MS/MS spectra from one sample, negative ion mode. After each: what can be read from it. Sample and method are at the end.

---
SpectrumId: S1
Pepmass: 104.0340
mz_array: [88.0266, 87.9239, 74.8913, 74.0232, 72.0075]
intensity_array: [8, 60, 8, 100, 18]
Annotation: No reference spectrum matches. No confident formula. Neutral losses: CH2O to 74.0232, CH4O to 72.0075. It comes off at 88 s. CE 60.

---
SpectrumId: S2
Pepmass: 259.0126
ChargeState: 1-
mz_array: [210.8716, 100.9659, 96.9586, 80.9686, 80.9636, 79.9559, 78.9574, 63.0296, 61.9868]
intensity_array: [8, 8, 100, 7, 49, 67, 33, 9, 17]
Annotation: Likely inorganic or metal-containing ion. Estimated probability 0.80. It comes off at 94 s. CE 60.

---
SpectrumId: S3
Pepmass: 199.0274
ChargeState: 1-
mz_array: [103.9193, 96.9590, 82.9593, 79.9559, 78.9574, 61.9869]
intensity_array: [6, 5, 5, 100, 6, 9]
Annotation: Likely inorganic or metal-containing ion. Estimated probability 0.65. It comes off at 96 s. CE 60.

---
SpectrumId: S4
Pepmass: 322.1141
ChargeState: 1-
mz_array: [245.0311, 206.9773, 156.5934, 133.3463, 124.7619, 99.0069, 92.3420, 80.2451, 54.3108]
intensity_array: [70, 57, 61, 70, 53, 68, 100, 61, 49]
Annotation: Best ion formula, uncertain: C12H20NO9-. Much of the strong signal is not assigned to this ion. It comes off at 138 s. CE 60.

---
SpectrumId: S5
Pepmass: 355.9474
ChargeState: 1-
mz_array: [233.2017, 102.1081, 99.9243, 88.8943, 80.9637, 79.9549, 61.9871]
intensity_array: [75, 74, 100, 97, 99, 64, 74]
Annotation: Likely inorganic or metal-containing ion. Estimated probability 0.65. It comes off at 148 s. CE 60.

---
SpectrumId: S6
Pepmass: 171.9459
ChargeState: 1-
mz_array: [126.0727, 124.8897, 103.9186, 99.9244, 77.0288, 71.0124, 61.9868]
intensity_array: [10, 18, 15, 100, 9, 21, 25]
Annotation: Likely inorganic or metal-containing ion. Estimated probability 0.80. It comes off at 151 s. CE 60.

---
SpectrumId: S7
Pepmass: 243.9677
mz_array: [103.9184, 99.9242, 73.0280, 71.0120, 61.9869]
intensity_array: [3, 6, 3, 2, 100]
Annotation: Likely inorganic or metal-containing ion. Estimated probability 0.80. The spectrum may be mixed. It comes off at 155 s. CE 60.

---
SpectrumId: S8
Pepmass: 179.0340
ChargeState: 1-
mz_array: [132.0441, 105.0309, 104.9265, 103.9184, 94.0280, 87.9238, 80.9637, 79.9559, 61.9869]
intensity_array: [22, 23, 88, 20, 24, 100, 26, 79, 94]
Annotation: Likely inorganic or metal-containing ion. Estimated probability 0.80. It comes off at 188 s. CE 60.

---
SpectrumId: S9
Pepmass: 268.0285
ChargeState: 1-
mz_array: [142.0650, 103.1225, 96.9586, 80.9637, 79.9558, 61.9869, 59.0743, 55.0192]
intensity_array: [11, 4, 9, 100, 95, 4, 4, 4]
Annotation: Best ion formula, uncertain: C11H10NO5S-. It comes off at 192 s. CE 60.

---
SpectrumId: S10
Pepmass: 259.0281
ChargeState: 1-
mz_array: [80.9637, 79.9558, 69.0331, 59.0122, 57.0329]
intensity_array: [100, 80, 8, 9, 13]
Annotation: Likely inorganic or metal-containing ion. Estimated probability 0.65. The spectrum may be mixed. It comes off at 194 s. CE 60.

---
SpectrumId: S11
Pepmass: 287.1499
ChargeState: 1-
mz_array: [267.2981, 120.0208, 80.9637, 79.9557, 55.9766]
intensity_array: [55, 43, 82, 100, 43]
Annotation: Best ion formula, uncertain: C14H23O6-. Much of the strong signal is not assigned to this ion. It comes off at 203 s. CE 60.

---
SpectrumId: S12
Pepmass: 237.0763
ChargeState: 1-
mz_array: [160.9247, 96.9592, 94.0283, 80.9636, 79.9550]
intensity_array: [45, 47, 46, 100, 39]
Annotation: Best ion formula, uncertain: C12H13O5-. Much of the strong signal is not assigned to this ion. It comes off at 207 s. CE 60.

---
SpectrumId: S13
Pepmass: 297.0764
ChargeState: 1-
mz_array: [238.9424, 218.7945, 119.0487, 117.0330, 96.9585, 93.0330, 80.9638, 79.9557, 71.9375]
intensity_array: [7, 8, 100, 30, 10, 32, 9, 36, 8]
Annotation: Best ion formula, uncertain: C17H13O5-. This ion alone may not settle the call. Much of the strong signal is not assigned to this ion. It comes off at 237 s. CE 60.

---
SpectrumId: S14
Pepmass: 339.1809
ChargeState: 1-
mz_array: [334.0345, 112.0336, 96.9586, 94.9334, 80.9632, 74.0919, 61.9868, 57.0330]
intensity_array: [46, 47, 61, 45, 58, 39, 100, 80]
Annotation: Best ion formula, uncertain: C18H27O6-. This ion alone may not settle the call. Much of the strong signal is not assigned to this ion. It comes off at 241 s. CE 60.

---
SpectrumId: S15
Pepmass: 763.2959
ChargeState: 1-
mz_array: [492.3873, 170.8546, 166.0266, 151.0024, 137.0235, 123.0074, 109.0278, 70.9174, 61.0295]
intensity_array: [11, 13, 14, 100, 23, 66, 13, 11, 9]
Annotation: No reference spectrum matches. No confident formula. Low-mass fragments fit 166.0266 C6H4N3O3-, 61.0295 C2H5O2-. It comes off at 287 s. CE 60.

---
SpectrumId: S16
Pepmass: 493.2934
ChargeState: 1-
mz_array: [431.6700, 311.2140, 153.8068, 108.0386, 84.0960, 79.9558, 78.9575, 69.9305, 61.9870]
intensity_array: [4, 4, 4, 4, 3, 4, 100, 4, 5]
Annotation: Best ion formula, uncertain: C24H46O8P-. Much of the strong signal is not assigned to this ion. The spectrum may be mixed. It comes off at 295 s. CE 60.

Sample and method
Sample origin: Rattus norvegicus
MS platform: Thermo Q Exactive Orbitrap
This injection: dose: 0.315 g/kg body weight; health: CCl4-induced liver fibrosis; material: feces; time: 2 weeks; treatment: Rhododendron molle extract; concentration: 0.315g/kg (body weight)
Dataset: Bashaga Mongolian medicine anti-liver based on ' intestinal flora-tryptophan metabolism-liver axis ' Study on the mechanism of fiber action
